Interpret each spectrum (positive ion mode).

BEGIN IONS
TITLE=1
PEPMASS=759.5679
86.0930 7
99.9864 6
101.0726 8
107.0849 6 C8H11+
136.0705 8
143.9421 11
169.0143 7 C7H5O5+
176.8799 8
184.0739 100
185.0805 8 C9H13O4+
186.0787 9
199.1751 8
201.1240 12 C9H17N2O3+
233.1079 7
283.1456 7
285.9589 8
311.1329 7
312.1787 7 C16H26NO5+
375.1224 7
383.0060 7
385.0160 7
412.9287 9
426.0750 7
429.2856 7
453.0405 7
468.2541 8
588.2314 10
659.5314 11
END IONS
Tentative composition C41H80N2O8P+. Confidence 0.57. Observed at 6.6 min.

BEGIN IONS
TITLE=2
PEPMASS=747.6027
87.0530 12
104.1108 10
121.1005 13 C9H13+
129.0517 15
138.0579 9
181.9977 11
184.0722 100
185.0796 26 C9H13O4+
186.0858 14
195.0003 12
213.1092 9
249.1822 12 C11H25N2O4+
340.2814 10
376.9883 11
413.2642 11 C19H42O7P+
428.1991 12
526.2491 9
576.5123 19 C33H71NO4P+
578.5043 10
602.5156 24 C38H68NO4+
603.5212 10
605.5250 13 C35H74O5P+
605.5740 10
606.5527 13
622.1118 12
711.2463 10
725.5732 12
732.1420 11
END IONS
Tentative composition C41H84N2O7P+. Confidence 0.74. Observed at 8.1 min.

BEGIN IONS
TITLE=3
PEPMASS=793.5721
117.0929 63
146.1086 18
161.0979 19
166.9532 17
173.1090 17
175.1316 100 C9H19O3+
175.1577 20
203.1220 16
205.1556 16
233.1754 27 C12H25O4+
234.1752 16
247.1654 18
264.2615 20
351.2890 16 C22H39O3+
367.2637 22
367.7248 19
383.2705 18
387.2791 17
573.2568 19
616.2650 16
651.5314 37
652.5419 28
653.5444 31
654.5468 25
725.5356 17
773.7067 18
790.6021 22
793.5669 25 C46H82O8P+ (precursor)
END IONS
Tentative composition C46H82O8P+. This ion alone may not settle the call. Confidence 0.68. Observed at 10.1 min.

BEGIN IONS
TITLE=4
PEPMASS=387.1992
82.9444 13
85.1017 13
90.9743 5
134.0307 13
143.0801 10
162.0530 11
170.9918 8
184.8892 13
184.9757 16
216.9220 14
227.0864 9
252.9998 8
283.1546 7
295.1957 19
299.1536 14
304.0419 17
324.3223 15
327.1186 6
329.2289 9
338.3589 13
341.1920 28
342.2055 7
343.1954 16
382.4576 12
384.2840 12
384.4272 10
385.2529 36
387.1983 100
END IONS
Mass differences fit CH2O2 to 341.1920. Low-mass fragments fit 85.1017 C6H13+. No formula scored well. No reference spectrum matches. Observed at 12.8 min.

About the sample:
Mass spectrometer: maXis
Run type: blank
Data set: CF Strains ASM Media
MassIVE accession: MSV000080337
